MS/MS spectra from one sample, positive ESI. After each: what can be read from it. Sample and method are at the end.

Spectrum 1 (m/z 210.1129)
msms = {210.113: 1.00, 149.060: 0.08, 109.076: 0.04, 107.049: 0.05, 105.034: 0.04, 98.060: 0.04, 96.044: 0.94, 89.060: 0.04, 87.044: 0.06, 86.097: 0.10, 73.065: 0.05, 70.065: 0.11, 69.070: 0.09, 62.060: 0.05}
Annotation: The ion is C11H16NO3+. This scan alone may not settle the call. RT = 1.3 min.
Peaks: 210.113: C11H16NO3+ precursor; 149.060: C9H9O2+; 107.049: C7H7O+; 105.034: C7H5O+; 96.044: C5H6NO+; 87.044: C4H7O2+; 86.097: C5H12N+; 73.065: C4H9O+; 70.065: C4H8N+; 69.070: C5H9+; 62.060: C2H8NO+

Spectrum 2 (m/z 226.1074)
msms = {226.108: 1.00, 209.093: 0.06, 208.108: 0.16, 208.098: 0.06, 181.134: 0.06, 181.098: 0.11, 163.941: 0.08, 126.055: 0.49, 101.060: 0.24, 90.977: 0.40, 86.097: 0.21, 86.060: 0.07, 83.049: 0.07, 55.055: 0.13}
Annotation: Likely formula C11H15NO4 ([M+H]+, ion C11H16NO4+). RT = 1.3 min.
Peaks: 226.108: C11H16NO4+ precursor; 208.098: C11H14NO3+; 126.055: C6H8NO2+; 101.060: C5H9O2+; 86.097: C5H12N+; 86.060: C4H8NO+; 83.049: C5H7O+; 55.055: C4H7+

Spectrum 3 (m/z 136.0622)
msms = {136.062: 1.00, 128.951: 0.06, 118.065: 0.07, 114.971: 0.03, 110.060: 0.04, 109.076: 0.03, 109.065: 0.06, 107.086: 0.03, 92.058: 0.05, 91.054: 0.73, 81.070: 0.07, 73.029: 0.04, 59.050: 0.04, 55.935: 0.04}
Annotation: Tentative composition C5H6N5+. RT = 1.3 min

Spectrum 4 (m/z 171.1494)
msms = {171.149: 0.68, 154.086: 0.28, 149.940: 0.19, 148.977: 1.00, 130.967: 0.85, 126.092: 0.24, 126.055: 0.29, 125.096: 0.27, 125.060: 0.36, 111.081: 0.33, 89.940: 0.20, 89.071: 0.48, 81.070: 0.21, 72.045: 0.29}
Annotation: Tentative composition C9H19N2O+. This scan alone may not settle the call. Much of the strong signal is not assigned to this ion. RT = 1.3 min

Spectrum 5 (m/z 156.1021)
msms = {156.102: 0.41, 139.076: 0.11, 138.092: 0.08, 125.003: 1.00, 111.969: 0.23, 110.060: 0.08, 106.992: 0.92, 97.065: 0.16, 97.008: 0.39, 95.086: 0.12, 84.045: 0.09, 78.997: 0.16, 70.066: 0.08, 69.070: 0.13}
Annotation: The ion is C8H14NO2+. May be an in-source fragment. Much of the strong signal is not assigned to this ion. RT = 1.4 min

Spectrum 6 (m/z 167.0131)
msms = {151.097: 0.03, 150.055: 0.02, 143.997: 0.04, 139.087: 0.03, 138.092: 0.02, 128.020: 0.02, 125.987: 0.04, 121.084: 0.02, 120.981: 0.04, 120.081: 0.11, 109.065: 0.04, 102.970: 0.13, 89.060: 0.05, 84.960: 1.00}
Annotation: Probably not a sample metabolite as such: calcium adduct ion, CaC5H7N2O2+. RT = 1.4 min

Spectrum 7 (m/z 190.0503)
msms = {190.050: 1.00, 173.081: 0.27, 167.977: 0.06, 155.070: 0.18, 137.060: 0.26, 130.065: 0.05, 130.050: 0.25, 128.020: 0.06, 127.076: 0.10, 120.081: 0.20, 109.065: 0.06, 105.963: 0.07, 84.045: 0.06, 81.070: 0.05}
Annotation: Tentative composition C10H8NO3+. This scan alone may not settle the call. RT = 1.4 min

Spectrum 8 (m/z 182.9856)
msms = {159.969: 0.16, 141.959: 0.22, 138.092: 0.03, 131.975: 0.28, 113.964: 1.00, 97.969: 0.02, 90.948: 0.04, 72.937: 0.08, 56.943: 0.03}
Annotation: Likely inorganic or metal-containing ion. RT = 1.4 min

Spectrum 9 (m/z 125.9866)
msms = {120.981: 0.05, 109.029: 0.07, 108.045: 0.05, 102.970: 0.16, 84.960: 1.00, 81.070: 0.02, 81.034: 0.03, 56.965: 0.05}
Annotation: Probably not a sample metabolite as such: calcium adduct ion, CaC3H4NO2+. RT = 1.4 min

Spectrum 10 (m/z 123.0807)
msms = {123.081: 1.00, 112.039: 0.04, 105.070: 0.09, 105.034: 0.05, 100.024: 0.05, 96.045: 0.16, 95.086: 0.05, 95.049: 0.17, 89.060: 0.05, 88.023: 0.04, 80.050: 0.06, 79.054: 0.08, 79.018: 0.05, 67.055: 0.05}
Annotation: Likely formula C8H10O ([M+H]+, ion C8H11O+). RT = 1.5 min

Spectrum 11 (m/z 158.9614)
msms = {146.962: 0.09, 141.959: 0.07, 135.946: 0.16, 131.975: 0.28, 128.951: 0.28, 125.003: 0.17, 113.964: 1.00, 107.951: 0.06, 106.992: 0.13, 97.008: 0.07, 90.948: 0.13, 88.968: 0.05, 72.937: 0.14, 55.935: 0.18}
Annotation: Likely inorganic or metal-containing ion. RT = 1.5 min

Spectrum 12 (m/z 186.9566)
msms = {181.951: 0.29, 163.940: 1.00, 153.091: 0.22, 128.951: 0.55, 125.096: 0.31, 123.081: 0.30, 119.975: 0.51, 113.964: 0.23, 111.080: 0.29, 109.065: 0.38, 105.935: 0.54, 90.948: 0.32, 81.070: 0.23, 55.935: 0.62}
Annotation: Likely inorganic or metal-containing ion. RT = 1.5 min

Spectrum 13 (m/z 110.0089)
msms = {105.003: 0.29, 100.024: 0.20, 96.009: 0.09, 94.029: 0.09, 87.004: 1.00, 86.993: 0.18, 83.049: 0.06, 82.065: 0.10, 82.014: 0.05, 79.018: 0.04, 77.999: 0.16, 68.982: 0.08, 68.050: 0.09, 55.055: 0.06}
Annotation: Probably not a sample metabolite as such: magnesium adduct ion, MgC3H4NO2+. RT = 1.5 min

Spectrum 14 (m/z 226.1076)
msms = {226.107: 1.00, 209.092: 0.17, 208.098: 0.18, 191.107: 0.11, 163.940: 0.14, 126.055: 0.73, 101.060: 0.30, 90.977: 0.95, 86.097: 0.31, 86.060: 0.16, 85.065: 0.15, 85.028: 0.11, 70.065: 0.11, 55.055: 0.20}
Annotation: Tentative composition C11H16NO4+. RT = 1.5 min.
Peaks: 226.107: C11H16NO4+ precursor; 208.098: C11H14NO3+; 126.055: C6H8NO2+; 101.060: C5H9O2+; 86.097: C5H12N+; 86.060: C4H8NO+; 85.065: C5H9O+; 85.028: C4H5O2+; 70.065: C4H8N+; 55.055: C4H7+

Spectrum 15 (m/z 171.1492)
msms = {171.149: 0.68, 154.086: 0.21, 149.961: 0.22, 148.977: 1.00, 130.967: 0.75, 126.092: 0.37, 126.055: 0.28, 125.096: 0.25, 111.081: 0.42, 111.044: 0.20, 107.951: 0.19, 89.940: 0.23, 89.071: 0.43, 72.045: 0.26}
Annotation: Tentative composition C9H19N2O+. Much of the strong signal is not assigned to this ion. RT = 1.5 min

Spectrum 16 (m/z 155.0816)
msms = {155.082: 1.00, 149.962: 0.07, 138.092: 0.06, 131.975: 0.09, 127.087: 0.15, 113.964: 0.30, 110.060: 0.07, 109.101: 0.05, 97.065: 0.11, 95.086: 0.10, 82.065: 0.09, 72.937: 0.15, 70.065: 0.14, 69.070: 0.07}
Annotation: Likely formula C7H10N2O2 ([M+H]+, ion C7H11N2O2+). RT = 1.5 min

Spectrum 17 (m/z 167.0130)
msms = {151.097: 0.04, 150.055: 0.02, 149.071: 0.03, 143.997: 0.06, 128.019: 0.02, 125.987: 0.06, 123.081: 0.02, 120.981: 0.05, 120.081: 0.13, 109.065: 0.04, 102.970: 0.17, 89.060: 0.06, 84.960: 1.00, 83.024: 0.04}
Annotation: Probably not a sample metabolite as such: calcium adduct ion, CaC5H7N2O2+. RT = 1.6 min

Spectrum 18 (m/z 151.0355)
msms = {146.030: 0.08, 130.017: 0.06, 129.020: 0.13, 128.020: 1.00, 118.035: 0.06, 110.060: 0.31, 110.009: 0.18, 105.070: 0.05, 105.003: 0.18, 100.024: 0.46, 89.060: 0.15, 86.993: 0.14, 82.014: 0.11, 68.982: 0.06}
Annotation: Probably not a sample metabolite as such: magnesium adduct ion, MgC5H7N2O2+. This scan alone may not settle the call. RT = 1.6 min

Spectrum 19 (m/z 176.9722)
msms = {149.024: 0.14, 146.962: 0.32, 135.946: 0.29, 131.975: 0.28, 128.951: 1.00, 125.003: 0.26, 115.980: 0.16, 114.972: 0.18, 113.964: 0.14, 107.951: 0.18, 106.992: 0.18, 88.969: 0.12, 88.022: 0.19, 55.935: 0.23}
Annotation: Likely inorganic or metal-containing ion. RT = 1.6 min

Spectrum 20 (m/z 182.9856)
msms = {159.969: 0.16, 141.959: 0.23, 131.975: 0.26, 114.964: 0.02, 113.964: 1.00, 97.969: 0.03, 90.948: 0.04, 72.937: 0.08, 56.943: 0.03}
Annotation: Likely inorganic or metal-containing ion. RT = 1.6 min

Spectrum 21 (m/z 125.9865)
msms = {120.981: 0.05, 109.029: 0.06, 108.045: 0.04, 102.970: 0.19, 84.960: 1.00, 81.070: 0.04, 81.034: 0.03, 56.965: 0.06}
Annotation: Probably not a sample metabolite as such: calcium adduct ion, CaC3H4NO2+. RT = 1.6 min

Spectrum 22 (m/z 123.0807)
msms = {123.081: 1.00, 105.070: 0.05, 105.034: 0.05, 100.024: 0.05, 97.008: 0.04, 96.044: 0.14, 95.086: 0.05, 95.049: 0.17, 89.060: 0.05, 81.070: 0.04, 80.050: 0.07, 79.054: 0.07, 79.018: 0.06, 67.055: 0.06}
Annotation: Likely formula C8H10O ([M+H]+, ion C8H11O+). RT = 1.6 min

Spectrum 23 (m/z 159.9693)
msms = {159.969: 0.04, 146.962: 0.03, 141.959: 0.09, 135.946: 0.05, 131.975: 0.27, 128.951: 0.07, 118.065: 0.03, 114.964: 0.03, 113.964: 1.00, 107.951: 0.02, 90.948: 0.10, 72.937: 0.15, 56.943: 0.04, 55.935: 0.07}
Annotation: Likely inorganic or metal-containing ion. RT = 1.6 min

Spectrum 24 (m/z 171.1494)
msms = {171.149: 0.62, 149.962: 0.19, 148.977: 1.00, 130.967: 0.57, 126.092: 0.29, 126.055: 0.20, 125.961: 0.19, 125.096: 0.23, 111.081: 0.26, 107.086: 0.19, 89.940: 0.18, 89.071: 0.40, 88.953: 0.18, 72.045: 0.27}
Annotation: Tentative composition C9H19N2O+. Much of the strong signal is not assigned to this ion. RT = 1.7 min

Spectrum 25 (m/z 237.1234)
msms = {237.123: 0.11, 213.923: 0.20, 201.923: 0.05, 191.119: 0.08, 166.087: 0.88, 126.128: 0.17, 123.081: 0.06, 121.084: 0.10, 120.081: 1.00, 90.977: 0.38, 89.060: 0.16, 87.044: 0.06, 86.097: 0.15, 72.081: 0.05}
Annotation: Tentatively Ala-phe, CC(N)C(=O)NC(Cc1ccccc1)C(=O)O or a related isomer (C12H16N2O3, [M+H]+). This scan alone may not settle the call. RT = 1.7 min.
Peaks: 237.123: C12H17N2O3+ precursor; 191.119: C11H15N2O+; 166.087: C9H12NO2+; 123.081: C8H11O+; 120.081: C8H10N+; 87.044: C4H7O2+; 86.097: C5H12N+; 72.081: C4H10N+
Ranked candidates for C12H16N2O3 [M+H]+: Ala-phe, CC(N)C(=O)NC(Cc1ccccc1)C(=O)O, p=0.40; none of these, p=0.60

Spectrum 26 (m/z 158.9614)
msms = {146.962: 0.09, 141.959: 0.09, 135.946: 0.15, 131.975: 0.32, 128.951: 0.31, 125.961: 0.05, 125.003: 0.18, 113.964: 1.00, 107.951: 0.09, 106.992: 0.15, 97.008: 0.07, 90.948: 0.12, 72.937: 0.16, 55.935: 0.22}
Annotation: Likely inorganic or metal-containing ion. RT = 1.7 min

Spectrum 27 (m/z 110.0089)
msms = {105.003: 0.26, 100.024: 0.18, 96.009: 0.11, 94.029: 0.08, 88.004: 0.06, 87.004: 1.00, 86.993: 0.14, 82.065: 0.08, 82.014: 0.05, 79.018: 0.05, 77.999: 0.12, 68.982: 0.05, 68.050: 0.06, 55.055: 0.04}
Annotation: Probably not a sample metabolite as such: magnesium adduct ion, MgC3H4NO2+. RT = 1.7 min

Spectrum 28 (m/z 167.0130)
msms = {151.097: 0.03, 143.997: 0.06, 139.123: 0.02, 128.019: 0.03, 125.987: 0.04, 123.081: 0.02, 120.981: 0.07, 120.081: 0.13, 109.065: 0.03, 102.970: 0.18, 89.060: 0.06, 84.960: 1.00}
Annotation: Likely inorganic or metal-containing ion. RT = 1.7 min

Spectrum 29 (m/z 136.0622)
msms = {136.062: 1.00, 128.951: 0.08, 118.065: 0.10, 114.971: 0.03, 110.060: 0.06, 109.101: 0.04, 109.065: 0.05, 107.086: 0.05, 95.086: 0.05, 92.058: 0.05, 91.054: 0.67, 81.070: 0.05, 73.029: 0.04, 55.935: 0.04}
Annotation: Tentative composition C5H6N5+. RT = 1.7 min
